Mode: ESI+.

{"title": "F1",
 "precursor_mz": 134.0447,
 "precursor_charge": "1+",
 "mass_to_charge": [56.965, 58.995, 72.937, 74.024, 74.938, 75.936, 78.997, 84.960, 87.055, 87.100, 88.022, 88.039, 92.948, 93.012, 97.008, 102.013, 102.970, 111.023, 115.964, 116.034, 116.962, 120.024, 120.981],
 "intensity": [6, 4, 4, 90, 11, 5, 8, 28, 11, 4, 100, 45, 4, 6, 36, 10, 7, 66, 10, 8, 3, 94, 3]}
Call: Mass differences fit CH2O2 to 88.039, C2H4O2 to 74.024. The ion is C4H8NO4+. Much of the strong signal is not assigned to this ion. Elutes at 0.4 min.

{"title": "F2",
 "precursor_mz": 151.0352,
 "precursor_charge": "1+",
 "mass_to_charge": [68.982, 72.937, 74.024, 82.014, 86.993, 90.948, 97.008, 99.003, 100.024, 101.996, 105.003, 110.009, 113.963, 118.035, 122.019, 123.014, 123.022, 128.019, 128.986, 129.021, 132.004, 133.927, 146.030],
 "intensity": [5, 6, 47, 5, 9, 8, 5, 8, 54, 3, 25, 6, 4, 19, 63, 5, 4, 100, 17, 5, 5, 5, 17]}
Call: Reads as magnesium adduct ion (MgC5H7N2O2+). (p = 0.69). Elutes at 0.4 min.

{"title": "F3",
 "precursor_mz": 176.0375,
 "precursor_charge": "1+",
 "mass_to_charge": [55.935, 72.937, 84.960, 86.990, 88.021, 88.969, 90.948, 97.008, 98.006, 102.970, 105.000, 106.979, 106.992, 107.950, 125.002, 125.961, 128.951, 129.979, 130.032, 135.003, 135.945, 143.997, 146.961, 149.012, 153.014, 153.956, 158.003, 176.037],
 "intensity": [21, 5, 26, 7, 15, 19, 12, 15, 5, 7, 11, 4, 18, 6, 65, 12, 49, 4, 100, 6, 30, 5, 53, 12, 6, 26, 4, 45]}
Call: Mass differences fit CH2O2 to 130.032. Best ion formula, uncertain: C6H10NO3S+. The call may need more than this one scan. Much of the strong signal is not assigned to this ion. Elutes at 0.4 min.

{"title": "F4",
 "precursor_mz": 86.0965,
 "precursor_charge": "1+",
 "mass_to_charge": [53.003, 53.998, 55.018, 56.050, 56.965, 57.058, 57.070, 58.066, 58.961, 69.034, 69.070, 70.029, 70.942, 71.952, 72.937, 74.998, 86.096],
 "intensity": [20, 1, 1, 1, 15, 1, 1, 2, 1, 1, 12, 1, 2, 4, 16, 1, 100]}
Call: Mass differences fit NH3 to 69.070. The ion is C5H12N+. A better scan would help confirm this. Elutes at 0.5 min.

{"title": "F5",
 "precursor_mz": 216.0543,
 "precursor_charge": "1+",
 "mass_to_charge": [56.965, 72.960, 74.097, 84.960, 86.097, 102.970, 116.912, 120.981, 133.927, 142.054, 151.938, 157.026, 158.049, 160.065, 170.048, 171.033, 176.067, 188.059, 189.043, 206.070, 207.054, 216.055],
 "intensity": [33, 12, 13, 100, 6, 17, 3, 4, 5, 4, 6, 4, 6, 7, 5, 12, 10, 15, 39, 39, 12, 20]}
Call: Reads as calcium adduct ion (CaC7H14NO4+). (p = 0.83). Elutes at 0.5 min.

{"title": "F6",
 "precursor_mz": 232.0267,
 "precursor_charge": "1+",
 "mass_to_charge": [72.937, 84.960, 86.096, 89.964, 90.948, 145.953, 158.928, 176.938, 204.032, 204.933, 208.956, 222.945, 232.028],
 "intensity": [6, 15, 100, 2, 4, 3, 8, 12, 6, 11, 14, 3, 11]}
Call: Reads as inorganic or metal-containing ion. (p = 0.80). Elutes at 0.5 min.

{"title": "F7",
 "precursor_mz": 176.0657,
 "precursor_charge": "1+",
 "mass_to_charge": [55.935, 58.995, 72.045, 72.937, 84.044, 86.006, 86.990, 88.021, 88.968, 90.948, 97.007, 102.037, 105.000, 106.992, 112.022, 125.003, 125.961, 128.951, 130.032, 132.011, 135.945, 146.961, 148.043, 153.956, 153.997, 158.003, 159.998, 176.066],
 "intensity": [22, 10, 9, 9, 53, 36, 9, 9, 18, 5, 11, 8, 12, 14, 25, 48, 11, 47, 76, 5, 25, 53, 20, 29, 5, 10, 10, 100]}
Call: Formula: undetermined. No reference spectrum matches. Elutes at 0.5 min.

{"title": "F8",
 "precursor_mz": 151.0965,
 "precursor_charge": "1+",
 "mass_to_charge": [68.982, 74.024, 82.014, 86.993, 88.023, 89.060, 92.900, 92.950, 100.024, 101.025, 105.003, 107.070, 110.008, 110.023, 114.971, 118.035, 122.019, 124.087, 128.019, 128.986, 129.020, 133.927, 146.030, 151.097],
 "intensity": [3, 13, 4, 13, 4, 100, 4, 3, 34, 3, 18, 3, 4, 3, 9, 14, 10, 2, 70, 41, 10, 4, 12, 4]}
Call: [M+H]+ of C6H14O4, probably Triethylene glycol, OCCOCCOCCO. Much of the strong signal is not assigned to this ion. Elutes at 0.5 min.

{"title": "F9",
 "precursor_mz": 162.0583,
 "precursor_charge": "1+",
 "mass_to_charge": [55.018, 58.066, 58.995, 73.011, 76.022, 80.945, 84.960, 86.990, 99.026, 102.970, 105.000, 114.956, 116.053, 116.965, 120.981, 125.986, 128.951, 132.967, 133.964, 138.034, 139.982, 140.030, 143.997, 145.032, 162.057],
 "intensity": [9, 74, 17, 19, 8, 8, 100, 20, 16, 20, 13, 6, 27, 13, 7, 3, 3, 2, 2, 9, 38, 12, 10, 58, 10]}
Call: Mass differences fit NH3 to 145.032, CH2O2 to 116.053. Likely formula C6H11NO2S ([M+H]+, ion C6H12NO2S+). (p = 0.94). Elutes at 0.6 min.
Possible structures for C6H11NO2S [M+H]+ (probability): 21% 2-ethyl-1,3-thiazolidine-4-carboxylic acid, CCC1NC(C(=O)O)CS1 | 20% CC1(C)NC(C(=O)O)CS1 | 59% not listed

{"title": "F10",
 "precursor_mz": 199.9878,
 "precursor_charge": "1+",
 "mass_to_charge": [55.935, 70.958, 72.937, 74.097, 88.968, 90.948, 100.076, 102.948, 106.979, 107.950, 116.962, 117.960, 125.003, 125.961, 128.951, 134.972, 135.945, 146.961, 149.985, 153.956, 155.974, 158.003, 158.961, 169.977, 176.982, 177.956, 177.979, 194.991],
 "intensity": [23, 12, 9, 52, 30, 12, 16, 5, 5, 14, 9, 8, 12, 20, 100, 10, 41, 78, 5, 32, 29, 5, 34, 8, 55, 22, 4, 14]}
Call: Reads as inorganic or metal-containing ion. (p = 0.80). Elutes at 0.6 min.

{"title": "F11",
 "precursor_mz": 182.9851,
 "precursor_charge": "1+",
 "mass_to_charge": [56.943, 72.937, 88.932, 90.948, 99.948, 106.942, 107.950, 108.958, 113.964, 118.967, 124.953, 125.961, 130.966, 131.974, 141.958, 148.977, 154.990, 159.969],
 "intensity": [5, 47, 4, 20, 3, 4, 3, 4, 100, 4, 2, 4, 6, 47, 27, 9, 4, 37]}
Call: Reads as inorganic or metal-containing ion. (p = 0.80). Elutes at 0.6 min.

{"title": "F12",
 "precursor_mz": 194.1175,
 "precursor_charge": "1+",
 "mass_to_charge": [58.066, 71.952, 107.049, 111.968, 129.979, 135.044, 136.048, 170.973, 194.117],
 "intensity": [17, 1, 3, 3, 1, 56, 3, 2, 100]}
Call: Mass differences fit C3H9N to 135.044. Likely formula C11H16NO2 ([M]+, ion C11H16NO2+). (p = 0.88). Elutes at 0.6 min.
Possible structures for C11H16NO2 [M]+ (probability): 57% (4-carboxyphenyl)methyl-trimethylazanium, C[N+](C)(C)Cc1ccc(C(=O)O)cc1 | 6% (3-carboxyphenyl)methyl-trimethylazanium, C[N+](C)(C)Cc1cccc(C(=O)O)c1 | 37% not listed

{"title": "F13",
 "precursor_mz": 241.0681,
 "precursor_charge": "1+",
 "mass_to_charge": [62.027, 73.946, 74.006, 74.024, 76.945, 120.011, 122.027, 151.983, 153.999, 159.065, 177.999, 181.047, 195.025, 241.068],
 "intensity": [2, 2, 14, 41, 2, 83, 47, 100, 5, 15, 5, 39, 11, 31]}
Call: Mass differences fit C2H6O to 195.025, C2H4O2 to 181.047. The ion is C9H14NaO6+. A better scan would help confirm this. Much of the strong signal is not assigned to this ion. Elutes at 0.6 min.

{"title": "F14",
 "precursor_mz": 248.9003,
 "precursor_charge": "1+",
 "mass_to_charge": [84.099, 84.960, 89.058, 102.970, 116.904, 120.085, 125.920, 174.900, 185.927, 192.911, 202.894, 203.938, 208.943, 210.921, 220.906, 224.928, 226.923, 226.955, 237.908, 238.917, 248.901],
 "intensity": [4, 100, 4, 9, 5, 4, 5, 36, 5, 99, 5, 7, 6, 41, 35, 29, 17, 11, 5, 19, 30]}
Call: Reads as inorganic or metal-containing ion. (p = 0.80). Elutes at 0.6 min.

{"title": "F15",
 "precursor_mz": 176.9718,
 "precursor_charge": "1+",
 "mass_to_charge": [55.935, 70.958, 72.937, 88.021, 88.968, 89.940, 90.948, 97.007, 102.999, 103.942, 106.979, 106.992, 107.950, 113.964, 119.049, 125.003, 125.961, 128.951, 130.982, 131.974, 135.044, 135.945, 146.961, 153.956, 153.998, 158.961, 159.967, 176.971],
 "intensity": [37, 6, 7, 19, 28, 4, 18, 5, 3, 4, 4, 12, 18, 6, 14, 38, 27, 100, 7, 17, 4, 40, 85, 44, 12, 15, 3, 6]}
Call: Reads as inorganic or metal-containing ion. (p = 0.80). Elutes at 0.6 min.

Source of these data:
Source given for the study: food fermentation metagenome
Mass spectrometer: Q Exactive
Preparation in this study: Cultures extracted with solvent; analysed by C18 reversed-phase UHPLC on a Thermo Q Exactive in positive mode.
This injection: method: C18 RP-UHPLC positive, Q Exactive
Title: cheese cultures - Jan 2018
Keywords: cheese, bacteria, fungi, untargeted
